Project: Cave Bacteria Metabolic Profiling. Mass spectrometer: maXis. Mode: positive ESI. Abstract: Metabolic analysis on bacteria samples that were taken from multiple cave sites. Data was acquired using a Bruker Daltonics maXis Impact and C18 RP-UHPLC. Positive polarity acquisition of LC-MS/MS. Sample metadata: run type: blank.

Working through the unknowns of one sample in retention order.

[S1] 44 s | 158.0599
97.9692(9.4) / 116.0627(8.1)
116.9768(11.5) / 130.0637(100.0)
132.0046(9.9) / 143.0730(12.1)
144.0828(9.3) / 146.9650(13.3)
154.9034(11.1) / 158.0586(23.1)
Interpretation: Formula candidates: C10H8NO+, score 0.84.

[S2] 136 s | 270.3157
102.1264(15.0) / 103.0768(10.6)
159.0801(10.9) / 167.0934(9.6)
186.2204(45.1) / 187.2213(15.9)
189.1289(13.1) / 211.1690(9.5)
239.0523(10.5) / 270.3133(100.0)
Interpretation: Tentative composition C18H40N+.

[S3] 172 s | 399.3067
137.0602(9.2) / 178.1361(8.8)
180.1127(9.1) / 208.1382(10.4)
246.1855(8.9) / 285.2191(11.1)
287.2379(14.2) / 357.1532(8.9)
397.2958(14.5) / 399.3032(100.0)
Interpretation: Tentative composition C28H40Na+. This ion alone may not settle the call.

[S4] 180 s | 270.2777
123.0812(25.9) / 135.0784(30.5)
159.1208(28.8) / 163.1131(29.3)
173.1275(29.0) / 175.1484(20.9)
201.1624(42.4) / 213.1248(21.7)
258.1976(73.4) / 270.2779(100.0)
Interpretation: Unassigned.

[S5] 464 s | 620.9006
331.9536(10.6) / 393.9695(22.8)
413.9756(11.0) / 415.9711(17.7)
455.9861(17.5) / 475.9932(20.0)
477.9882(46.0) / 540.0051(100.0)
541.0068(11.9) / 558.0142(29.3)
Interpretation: Likely inorganic or metal-containing ion. Estimated probability 0.80.

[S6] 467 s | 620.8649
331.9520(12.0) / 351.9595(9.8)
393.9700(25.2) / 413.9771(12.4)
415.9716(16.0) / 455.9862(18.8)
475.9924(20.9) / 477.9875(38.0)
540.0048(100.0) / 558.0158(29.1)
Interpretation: Likely inorganic or metal-containing ion. Estimated probability 0.80.

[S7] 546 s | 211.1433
98.0588(48.8) = C5H8NO+ / 108.0969(18.5)
114.0896(37.1) = C6H12NO+ (C5H7NO lost) / 138.1284(56.8) = C9H16N+ (C2H3NO2 lost)
153.0625(18.3) / 154.0740(67.4)
155.1560(21.4) = C9H19N2+ (C2O2 lost) / 166.1229(20.1) = C10H16NO+ (CH3NO lost)
183.1509(43.8) = C10H19N2O+ (CO lost) / 211.1438(100.0) = precursor
Interpretation: [M+H]+ of C11H18N2O2; a weak lead is Cyclo(proline-leucine), CC(C)CC1NC(=O)C2CCCN2C1=O or something close to it. Likely class: Carboxylic acids and derivatives. Estimated probability 0.56.
Ranked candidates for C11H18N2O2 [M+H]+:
- Cyclo(proline-leucine), CC(C)CC1NC(=O)C2CCCN2C1=O, p=0.56
- something else, p=0.44

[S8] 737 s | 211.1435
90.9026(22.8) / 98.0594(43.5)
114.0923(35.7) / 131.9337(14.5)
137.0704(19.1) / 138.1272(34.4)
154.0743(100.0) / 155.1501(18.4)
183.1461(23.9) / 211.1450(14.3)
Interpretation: [M+H]+ of C11H18N2O2; a weak lead is Cyclo(proline-leucine), CC(C)CC1NC(=O)C2CCCN2C1=O or something close to it.

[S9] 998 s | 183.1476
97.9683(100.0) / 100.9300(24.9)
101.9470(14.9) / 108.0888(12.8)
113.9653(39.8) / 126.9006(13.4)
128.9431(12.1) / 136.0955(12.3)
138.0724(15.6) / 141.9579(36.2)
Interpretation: No confident match or formula.

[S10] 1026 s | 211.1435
98.0597(52.9) = C5H8NO+ / 110.0587(19.8) = C6H8NO+
114.0896(26.1) = C6H12NO+ (C5H7NO lost) / 138.1269(67.9) = C9H16N+ (C2H3NO2 lost)
153.0656(28.2) = C7H9N2O2+ (C4H10 lost) / 154.0715(100.0)
155.1524(24.5) / 183.1482(30.5) = C10H19N2O+ (CO lost)
184.1515(17.9) / 211.1445(47.9) = precursor
Interpretation: Tentative composition C11H19N2O2+. Likely class: Carboxylic acids and derivatives. Estimated probability 0.78.
